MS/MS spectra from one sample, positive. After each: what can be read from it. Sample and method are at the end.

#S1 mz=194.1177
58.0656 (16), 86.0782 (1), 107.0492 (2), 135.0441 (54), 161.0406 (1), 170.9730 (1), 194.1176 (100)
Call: Likely formula C11H16NO2 ([M]+, ion C11H16NO2+). Eluted at 0.0 min.
Structure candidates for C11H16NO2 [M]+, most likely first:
- (4-carboxyphenyl)methyl-trimethylazanium, C[N+](C)(C)Cc1ccc(C(=O)O)cc1 0.51
- (3-carboxyphenyl)methyl-trimethylazanium, C[N+](C)(C)Cc1cccc(C(=O)O)c1 0.06
- something else 0.43
Peak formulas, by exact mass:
- 194.1176 C11H16NO2+ (precursor)
- 135.0441 C8H7O2+ loss of C3H9N
- 107.0492 C7H7O+ loss of C4H9NO
- 58.0656 C3H8N+

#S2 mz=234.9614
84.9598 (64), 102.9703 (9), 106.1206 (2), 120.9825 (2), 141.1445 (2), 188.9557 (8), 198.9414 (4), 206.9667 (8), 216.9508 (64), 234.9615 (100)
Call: Likely inorganic or metal-containing ion. Eluted at 0.2 min.

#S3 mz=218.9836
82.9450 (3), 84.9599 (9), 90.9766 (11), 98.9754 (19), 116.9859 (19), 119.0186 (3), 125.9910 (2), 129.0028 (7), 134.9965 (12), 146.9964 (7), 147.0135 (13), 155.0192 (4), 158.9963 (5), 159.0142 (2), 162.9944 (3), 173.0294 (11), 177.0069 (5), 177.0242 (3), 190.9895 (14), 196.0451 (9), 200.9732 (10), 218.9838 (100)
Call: Likely inorganic or metal-containing ion. A better scan would help confirm this. Eluted at 0.2 min.

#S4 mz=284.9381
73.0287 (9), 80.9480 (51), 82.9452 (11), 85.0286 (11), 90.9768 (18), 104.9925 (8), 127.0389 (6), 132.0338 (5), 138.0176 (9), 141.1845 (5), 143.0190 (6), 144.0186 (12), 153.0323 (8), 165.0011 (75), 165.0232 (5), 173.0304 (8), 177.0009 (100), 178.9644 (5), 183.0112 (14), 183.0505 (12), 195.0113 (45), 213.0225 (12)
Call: Small ions: 73.0287 C3H5O2+. No confident formula. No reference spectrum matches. Eluted at 0.3 min.

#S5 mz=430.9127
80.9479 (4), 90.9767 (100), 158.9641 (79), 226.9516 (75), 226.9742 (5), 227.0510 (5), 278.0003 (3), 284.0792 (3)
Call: Likely inorganic or metal-containing ion. Eluted at 0.3 min.

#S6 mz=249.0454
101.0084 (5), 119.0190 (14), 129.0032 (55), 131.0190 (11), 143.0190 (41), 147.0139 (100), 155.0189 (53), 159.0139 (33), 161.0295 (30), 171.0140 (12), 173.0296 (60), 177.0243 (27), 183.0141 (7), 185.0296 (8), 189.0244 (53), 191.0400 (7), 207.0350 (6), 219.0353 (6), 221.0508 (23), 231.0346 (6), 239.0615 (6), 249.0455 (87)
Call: Neutral losses: CO to 221.0508, C2H4O2 to 189.0244. No confident formula. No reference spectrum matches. Eluted at 0.3 min.

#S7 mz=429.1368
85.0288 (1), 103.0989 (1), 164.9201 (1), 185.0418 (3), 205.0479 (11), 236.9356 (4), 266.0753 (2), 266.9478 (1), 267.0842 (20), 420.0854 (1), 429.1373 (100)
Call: Likely formula C17H26O11 ([M+Na]+, ion C17H26NaO11+). Eluted at 0.3 min.
Structure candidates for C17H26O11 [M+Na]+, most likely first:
- COc1cc(C(O)C(O)CO)cc(OC)c1OC1OC(CO)C(O)C(O)C1O 0.48
- something else 0.52
Peak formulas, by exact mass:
- 429.1373 C17H26NaO11+ (precursor)
- 267.0842 C11H16NaO6+
- 266.0753 C11H15NaO6+•
- 205.0479 C9H10NaO4+
- 185.0418 C6H10NaO5+
- 85.0288 C4H5O2+

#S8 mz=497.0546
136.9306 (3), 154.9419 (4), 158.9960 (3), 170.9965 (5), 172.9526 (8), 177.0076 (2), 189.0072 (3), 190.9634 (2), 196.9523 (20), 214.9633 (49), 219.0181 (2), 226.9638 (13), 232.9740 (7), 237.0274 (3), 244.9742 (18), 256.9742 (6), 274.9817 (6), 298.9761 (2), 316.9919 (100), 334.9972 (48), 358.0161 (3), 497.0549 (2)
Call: Likely inorganic or metal-containing ion. Eluted at 0.3 min.

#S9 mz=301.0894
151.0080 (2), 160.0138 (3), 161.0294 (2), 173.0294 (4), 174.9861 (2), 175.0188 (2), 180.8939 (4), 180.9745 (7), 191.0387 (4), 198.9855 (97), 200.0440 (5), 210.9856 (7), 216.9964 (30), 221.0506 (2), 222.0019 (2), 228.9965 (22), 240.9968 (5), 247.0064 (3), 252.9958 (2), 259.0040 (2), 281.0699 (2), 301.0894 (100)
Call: Tentative formulas, best first: C11H18NaO8+ (score 0.08, explains 38%). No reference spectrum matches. Eluted at 0.3 min.

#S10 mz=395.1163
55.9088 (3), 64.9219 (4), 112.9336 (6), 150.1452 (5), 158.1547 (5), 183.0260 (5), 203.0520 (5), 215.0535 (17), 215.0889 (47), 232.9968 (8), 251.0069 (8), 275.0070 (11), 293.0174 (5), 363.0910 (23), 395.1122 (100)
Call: Neutral losses: CH4O to 363.0910, C6H12O6 to 215.0535. No confident formula. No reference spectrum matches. Eluted at 0.4 min.

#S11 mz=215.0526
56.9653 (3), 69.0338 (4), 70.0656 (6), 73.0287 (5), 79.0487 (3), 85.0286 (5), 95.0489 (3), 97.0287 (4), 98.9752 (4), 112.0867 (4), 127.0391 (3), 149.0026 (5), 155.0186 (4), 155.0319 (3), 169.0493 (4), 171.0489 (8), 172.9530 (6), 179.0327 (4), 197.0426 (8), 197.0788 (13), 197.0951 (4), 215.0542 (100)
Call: Neutral losses: H2O to 197.0426, 2 H2O to 179.0327, C2H4O2 to 155.0319. Small ions: 85.0286 C4H5O2+, 73.0287 C3H5O2+, 69.0338 C4H5O+. No confident formula. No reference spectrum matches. Eluted at 0.4 min.

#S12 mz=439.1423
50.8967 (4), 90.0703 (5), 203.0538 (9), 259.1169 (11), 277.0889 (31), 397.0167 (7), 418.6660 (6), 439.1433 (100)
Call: Best ion formula, uncertain: C15H28NaO13+. Eluted at 0.4 min.
Structure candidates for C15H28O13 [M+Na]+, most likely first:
- OCC(O)COC1OC(CO)C(OC2OC(CO)C(O)C(O)C2O)C(O)C1O 0.12
- 2-(D-glucopyranosyloxy)-3-hydroxypropyl D-galactopyranoside, OCC(COC1OC(CO)C(O)C(O)C1O)OC1OC(CO)C(O)C(O)C1O 0.05
- OCC(O)COC1C(O)C(CO)OC(OC2OC(CO)C(O)C(O)C2O)C1O 0.04
- something else 0.79
Peak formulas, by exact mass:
- 439.1433 C15H28NaO13+ (precursor)
- 277.0889 C9H18NaO8+
- 259.1169 C12H19O6+

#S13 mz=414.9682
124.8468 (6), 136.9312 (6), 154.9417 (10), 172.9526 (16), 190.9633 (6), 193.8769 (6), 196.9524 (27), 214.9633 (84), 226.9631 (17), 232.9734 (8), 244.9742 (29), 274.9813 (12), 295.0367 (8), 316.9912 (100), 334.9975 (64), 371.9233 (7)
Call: Likely inorganic or metal-containing ion. Eluted at 0.4 min.

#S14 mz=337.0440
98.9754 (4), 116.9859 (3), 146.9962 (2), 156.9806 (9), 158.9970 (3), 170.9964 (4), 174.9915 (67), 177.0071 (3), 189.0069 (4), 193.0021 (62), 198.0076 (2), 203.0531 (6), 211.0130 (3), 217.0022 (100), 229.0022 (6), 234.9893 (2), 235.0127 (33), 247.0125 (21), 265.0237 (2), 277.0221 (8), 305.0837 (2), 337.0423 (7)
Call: Likely metal adduct ion. Eluted at 0.4 min.

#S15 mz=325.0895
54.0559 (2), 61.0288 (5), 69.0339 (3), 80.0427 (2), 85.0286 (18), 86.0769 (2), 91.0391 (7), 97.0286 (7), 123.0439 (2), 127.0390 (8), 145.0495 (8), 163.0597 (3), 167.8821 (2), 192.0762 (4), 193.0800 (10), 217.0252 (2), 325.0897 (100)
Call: Small ions: 145.0495 C6H9O4+, 127.0390 C6H7O3+, 123.0439 C7H7O2+, 97.0286 C5H5O2+, 91.0391 C3H7O3+, 85.0286 C4H5O2+, 69.0339 C4H5O+, 61.0288 C2H5O2+. No confident formula. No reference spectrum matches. Eluted at 0.4 min.

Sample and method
Acquired on: Q Exactive
Run type: blank
Title: Bacteriophage
Accession: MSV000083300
